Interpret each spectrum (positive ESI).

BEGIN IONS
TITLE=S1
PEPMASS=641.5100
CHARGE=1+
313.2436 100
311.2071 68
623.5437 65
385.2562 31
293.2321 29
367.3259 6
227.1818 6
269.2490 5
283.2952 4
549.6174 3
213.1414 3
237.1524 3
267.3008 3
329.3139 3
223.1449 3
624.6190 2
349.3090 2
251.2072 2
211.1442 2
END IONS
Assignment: The ion is C41H69O5+. This scan alone may not settle the call. Some main peaks are unassigned, so the spectrum may be mixed. RT = 58.1 min

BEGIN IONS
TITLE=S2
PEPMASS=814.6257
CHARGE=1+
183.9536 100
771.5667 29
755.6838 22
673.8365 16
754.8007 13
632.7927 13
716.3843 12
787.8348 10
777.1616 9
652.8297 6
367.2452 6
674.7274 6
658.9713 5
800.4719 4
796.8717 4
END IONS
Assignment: Tentative composition C46H89NO8P+. This scan alone may not settle the call. Some main peaks are unassigned, so the spectrum may be mixed. RT = 58.5 min

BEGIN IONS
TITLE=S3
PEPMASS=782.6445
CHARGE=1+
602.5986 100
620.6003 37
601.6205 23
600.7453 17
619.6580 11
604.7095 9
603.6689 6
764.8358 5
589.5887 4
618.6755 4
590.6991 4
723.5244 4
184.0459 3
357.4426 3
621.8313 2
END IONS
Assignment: Probably HexCer 40:2;O2, C46H87NO8, as [M+H]+. This scan alone may not settle the call. Estimated probability 0.83. RT = 58.3 min

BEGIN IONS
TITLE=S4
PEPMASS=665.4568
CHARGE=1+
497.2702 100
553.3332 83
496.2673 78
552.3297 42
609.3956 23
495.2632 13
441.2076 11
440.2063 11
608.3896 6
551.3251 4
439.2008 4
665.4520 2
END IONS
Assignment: Tentative composition C42H64O4P+. What was isolated is the M+2 isotope of that ion. RT = 58.3 min

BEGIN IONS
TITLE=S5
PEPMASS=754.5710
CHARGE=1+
392.2914 100 C20H43NO4P+
363.2956 34
364.2722 19
736.6144 16
391.3441 8
613.6720 4
END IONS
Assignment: Tentative composition C43H81NO7P+. Estimated probability 0.75. RT = 58.9 min

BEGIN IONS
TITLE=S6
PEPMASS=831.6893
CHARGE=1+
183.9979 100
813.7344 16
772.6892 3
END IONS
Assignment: Tentative composition C47H96N2O7P+. This scan alone may not settle the call. Some main peaks are unassigned, so the spectrum may be mixed. RT = 58.6 min

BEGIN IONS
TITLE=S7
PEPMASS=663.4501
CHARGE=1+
495.2641 100 C30H40O4P+
551.3273 67 C34H48O4P+
607.3896 18 C38H56O4P+
439.2022 14 C26H32O4P+
END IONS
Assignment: [M+H]+ of C42H63O4P, probably Tris(2,4-di-tert-butylphenyl)phosphate, CC(C)(C)c1ccc(OP(=O)(Oc2ccc(C(C)(C)C)cc2C(C)(C)C)Oc2ccc(C(C)(C)C)cc2C(C)(C)C)c(C(C)(C)C)c1. Class: Organic phosphoric acids and derivatives. Estimated probability 0.80. RT = 58.2 min.
Candidates for C42H63O4P [M+H]+, with the chance of each: Tris(2,4-di-tert-butylphenyl)phosphate, CC(C)(C)c1ccc(OP(=O)(Oc2ccc(C(C)(C)C)cc2C(C)(C)C)Oc2ccc(C(C)(C)C)cc2C(C)(C)C)c(C(C)(C)C)c1, p=80%; tris(3,5-ditert-butylphenyl) phosphate, CC(C)(C)c1cc(OP(=O)(Oc2cc(C(C)(C)C)cc(C(C)(C)C)c2)Oc2cc(C(C)(C)C)cc(C(C)(C)C)c2)cc(C(C)(C)C)c1, p=4%; not listed, p=16%

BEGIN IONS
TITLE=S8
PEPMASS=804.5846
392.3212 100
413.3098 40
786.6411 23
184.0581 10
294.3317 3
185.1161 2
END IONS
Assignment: Tentative composition C47H83NO7P+. This scan alone may not settle the call. Estimated probability 0.70. RT = 58.6 min

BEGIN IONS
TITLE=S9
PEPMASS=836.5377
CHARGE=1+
651.5450 100 C40H76O4P+
777.6256 30
738.5803 10
653.6753 3
183.9893 3
749.5122 3
652.3400 2
570.3537 2
END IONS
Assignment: The ion is C46H79NO10P+. This scan alone may not settle the call. Estimated probability 0.96. RT = 58.7 min

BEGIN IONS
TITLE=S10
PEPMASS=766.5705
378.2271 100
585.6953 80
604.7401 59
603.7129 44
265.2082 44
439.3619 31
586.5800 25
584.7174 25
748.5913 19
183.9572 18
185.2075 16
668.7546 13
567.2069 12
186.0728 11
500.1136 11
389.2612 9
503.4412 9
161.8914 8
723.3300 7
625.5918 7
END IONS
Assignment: Tentative composition C44H81NO7P+. This scan alone may not settle the call. RT = 58.3 min

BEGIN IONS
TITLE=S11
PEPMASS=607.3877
495.2639 100 C30H40O4P+
551.3274 54 C34H48O4P+
95.0853 14 C7H11+
439.2018 12 C26H32O4P+
97.1010 10 C7H13+
109.1008 9 C8H13+
266.2548 7
607.3838 7 C38H56O4P+ precursor
123.1164 6 C9H15+
111.1166 6 C8H15+
96.0887 6
265.2520 5 C18H33O+
135.1165 5 C10H15+
121.1008 5 C9H13+
110.1043 4
122.1041 3
124.1199 3
98.1043 3
248.2433 3
149.1312 3
136.1198 3
268.2711 2
137.1317 2
END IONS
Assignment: C38H56O4P+; most likely C38H55O4P as [M+H]+. No structure assigned. Estimated probability 0.81. RT = 58.4 min.
Candidates for C38H55O4P [M+H]+, with the chance of each: CC(C)(C)c1ccc(OP(=O)(Oc2ccc(C(C)(C)C)cc2C(C)(C)C)Oc2ccc(C(C)(C)C)cc2C(C)(C)C)cc1 (in silico), p=15%; (2-tert-butylphenyl) bis(2,4-ditert-butylphenyl) phosphate, CC(C)(C)c1ccc(OP(=O)(Oc2ccccc2C(C)(C)C)Oc2ccc(C(C)(C)C)cc2C(C)(C)C)c(C(C)(C)C)c1, p=6%; not listed, p=79%

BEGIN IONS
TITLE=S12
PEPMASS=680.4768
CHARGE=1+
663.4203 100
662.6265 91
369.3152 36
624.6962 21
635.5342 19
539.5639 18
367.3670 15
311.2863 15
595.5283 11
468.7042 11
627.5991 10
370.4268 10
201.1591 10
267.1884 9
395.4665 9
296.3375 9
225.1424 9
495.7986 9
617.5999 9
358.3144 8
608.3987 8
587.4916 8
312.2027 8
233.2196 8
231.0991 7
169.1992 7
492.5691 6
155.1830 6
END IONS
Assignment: Tentative composition C42H67NO4P+. Another ion of the same compound would help confirm this. Some main peaks are unassigned, so the spectrum may be mixed. RT = 58.3 min

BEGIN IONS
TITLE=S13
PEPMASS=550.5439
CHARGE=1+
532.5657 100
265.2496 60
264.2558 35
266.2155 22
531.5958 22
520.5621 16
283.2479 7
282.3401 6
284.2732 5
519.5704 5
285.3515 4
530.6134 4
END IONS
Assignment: Tentative composition C36H70NO2+. What was isolated is the M+2 isotope of that ion. RT = 58.5 min

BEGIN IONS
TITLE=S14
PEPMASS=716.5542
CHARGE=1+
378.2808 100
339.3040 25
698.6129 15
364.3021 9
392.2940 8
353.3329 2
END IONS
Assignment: Tentative composition C40H79NO7P+. This scan alone may not settle the call. RT = 58.6 min

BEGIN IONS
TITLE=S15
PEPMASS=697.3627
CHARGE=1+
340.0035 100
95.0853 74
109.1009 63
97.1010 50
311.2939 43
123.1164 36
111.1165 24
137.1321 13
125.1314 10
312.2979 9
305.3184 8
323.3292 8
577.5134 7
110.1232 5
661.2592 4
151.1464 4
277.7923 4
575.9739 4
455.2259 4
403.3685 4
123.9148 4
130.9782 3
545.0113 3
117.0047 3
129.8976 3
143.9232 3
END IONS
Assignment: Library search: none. No formula scored well. Fragments with one fitting formula: 137.1321 C10H17+, 125.1314 C9H17+, 123.1164 C9H15+, 111.1165 C8H15+, 109.1009 C8H13+, 97.1010 C7H13+, 95.0853 C7H11+. RT = 58.9 min

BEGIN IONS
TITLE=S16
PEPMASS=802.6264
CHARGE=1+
184.0000 100 C3H7NO6P+
759.6517 21
END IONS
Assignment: Tentatively the lipid PE 40:1 (C45H88NO8P, [M+H]+). Estimated probability 0.56. RT = 58.6 min

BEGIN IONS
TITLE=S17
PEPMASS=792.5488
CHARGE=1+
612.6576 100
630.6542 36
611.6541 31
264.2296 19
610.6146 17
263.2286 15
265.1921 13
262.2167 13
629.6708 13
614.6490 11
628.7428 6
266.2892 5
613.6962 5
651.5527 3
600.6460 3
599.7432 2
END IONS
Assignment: Tentative composition C45H79NO8P+. This scan alone may not settle the call. Some main peaks are unassigned, so the spectrum may be mixed. RT = 58.8 min

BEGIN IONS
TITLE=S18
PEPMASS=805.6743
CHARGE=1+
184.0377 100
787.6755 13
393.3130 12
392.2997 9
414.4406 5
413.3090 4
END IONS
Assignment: Tentative composition C45H94N2O7P+. This scan alone may not settle the call. RT = 58.6 min

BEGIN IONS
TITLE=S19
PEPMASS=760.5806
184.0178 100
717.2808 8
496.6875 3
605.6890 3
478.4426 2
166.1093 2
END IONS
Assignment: The ion is C42H83NO8P+. This scan alone may not settle the call. Some main peaks are unassigned, so the spectrum may be mixed. RT = 58.1 min

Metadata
Sample origin: Mus musculus
MS platform: LTQ Orbitrap Velos
Preparation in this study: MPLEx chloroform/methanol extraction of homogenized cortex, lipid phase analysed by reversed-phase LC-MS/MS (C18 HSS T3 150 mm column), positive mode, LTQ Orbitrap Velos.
Time: 1 days
Treatment: West Nile virus E218A mutant
Method: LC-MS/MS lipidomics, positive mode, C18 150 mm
Extract: MPLEx chloroform/methanol, lipid phase
Strain: C57BL/6J
Material: brain cortex
Title: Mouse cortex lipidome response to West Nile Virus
